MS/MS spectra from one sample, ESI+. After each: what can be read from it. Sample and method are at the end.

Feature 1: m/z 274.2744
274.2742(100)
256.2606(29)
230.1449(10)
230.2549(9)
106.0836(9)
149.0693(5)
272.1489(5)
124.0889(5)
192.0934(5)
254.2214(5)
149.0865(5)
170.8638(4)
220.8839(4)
Best ion formula, uncertain: C16H36NO2+. A better scan would help confirm this. tR 12.3 min.

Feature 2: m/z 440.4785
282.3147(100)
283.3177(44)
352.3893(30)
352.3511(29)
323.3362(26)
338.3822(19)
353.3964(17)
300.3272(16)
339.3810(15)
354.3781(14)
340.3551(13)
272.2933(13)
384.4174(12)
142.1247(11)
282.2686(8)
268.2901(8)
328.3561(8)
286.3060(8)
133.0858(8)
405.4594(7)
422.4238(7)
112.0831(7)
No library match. Formula: undetermined. Mass differences fit C4H8 to 384.4174. tR 10.5 min.

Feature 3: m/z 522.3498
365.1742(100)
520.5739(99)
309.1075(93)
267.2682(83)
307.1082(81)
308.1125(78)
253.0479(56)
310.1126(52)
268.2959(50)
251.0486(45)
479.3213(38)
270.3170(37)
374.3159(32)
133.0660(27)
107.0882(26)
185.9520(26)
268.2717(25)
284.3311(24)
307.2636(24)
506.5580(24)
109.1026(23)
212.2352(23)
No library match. Formula: undetermined. Low-mass fragments fit 109.1026 C8H13+. tR 8.8 min.

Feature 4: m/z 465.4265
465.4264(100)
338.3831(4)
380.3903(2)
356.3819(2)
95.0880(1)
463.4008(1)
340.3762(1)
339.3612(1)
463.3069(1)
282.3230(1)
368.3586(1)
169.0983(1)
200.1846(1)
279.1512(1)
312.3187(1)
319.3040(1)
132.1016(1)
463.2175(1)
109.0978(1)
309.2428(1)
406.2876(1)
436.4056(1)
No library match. Formula: undetermined. tR 10.0 min.

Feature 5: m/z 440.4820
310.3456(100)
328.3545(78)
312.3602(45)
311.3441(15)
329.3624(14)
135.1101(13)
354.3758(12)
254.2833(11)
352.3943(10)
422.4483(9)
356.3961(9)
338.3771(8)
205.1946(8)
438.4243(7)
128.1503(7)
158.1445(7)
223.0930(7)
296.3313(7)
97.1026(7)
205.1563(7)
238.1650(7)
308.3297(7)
Best ion formula, uncertain: C29H62NO+. A better scan would help confirm this. tR 9.5 min.

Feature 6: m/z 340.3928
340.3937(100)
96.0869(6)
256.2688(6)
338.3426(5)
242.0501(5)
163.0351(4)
Best ion formula, uncertain: C23H50N+. A better scan would help confirm this. tR 10.1 min.

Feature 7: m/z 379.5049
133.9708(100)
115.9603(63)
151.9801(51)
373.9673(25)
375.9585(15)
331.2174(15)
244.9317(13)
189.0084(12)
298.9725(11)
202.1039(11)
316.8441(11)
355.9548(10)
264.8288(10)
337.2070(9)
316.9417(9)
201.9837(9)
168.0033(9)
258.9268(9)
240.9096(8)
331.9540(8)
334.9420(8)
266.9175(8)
Reads as inorganic or metal-containing ion. A better scan would help confirm this. tR 12.6 min.

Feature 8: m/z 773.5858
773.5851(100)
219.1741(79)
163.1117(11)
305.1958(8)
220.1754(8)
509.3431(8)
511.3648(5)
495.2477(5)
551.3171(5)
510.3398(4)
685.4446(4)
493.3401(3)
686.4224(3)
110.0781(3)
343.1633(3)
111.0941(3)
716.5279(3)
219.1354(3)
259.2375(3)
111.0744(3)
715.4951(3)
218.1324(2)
Best ion formula, uncertain: C54H77O3+. tR 10.4 min.
Assigned peaks: m/z 773.5851 C54H77O3+ precursor; m/z 509.3431 C36H45O2+; m/z 219.1741 C15H23O+; m/z 163.1117 C11H15O+
Possible structures for C54H76O3 [M+H]+ (probability): CC=Cc1c(Cc2cc(C(C)(C)C)c(O)c(C(C)(C)C)c2)cc(Cc2cc(C(C)(C)C)c(O)c(C(C)(C)C)c2)cc1Cc1cc(C(C)(C)C)c(O)c(C(C)(C)C)c1: 0.20; not listed: 0.80

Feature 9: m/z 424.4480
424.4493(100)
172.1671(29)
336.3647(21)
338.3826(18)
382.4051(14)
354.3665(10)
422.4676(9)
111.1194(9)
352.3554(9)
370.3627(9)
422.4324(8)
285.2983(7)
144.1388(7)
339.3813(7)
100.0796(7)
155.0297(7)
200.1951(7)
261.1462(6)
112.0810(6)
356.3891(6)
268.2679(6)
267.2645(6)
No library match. Formula: undetermined. Mass differences fit C5H8 to 356.3891. tR 9.9 min.

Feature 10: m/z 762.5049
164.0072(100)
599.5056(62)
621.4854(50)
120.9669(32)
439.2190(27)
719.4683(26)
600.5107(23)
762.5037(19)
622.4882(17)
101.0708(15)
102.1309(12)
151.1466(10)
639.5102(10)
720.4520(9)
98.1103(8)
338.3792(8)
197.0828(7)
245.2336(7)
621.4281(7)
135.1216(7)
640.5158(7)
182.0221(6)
Ion formula C41H74NNaO8P+; adduct and structure open. tR 9.9 min.

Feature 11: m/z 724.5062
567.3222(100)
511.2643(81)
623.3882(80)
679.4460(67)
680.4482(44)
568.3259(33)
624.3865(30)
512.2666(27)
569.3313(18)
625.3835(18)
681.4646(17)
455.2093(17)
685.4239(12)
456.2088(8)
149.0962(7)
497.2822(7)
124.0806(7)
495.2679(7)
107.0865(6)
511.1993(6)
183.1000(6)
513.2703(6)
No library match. Formula: undetermined. Low-mass fragments fit 107.0865 C8H11+. tR 9.6 min.

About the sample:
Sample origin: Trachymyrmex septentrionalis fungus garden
Instrument: maXis
Study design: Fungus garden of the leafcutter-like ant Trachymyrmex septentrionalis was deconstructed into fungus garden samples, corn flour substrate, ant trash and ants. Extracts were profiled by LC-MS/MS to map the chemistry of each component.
Extract: dichloromethane:methanol 2:1
Material: fungus garden
Method: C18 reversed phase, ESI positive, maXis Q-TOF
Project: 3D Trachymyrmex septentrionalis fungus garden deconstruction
